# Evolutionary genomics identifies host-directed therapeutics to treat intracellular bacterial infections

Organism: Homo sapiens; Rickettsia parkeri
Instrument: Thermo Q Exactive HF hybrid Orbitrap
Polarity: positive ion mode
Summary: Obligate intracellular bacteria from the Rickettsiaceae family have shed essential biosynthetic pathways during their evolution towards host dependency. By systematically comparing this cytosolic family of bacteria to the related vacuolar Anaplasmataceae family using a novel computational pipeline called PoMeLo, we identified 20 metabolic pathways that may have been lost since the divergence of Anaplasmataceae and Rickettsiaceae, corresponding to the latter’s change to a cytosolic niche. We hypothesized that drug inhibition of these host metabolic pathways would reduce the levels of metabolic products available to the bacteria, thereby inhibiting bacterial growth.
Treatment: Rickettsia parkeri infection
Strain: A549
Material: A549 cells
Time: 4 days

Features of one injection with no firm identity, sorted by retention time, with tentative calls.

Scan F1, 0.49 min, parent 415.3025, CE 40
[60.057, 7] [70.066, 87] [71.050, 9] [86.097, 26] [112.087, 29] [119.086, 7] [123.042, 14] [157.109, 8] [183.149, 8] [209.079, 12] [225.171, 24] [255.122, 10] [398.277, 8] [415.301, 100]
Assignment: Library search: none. Candidate ion formulas, none certain: C19H39N6O4+ (score 0.54, explains 68%). If right, neutral C19H38N6O4, [M+H]+. Under C19H39N6O4+: fragments: 209.079 C7H9N6O2+, 157.109 C6H13N4O+, 119.086 C9H11+, 112.087 C5H10N3+, 86.097 C5H12N+, 71.050 C4H7O+, 70.066 C4H8N+. The spectrum may be mixed.

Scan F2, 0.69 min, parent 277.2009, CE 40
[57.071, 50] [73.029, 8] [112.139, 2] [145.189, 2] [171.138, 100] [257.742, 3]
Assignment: Ion C14H29O5+, likely [M+H]+ of C14H28O5; structure open. This scan alone may not settle the call. (p = 0.93).
Fragment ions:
- 171.138: C10H19O2+
- 73.029: C3H5O2+
- 57.071: C4H9+
Structure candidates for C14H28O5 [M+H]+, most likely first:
- 0.19 2-[2-(2-hydroxyethoxy)ethoxy]ethyl 2-propylpentanoate, CCCC(CCC)C(=O)OCCOCCOCCO
- 0.10 2-[2-(2-hydroxyethoxy)ethoxy]ethyl 2-ethylhexanoate, CCCCC(CC)C(=O)OCCOCCOCCO
- 0.71 other

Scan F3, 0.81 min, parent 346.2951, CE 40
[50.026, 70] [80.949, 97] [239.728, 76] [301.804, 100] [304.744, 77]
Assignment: Ion formula probably C19H40NO4+. Much of the strong signal is not assigned to this ion.
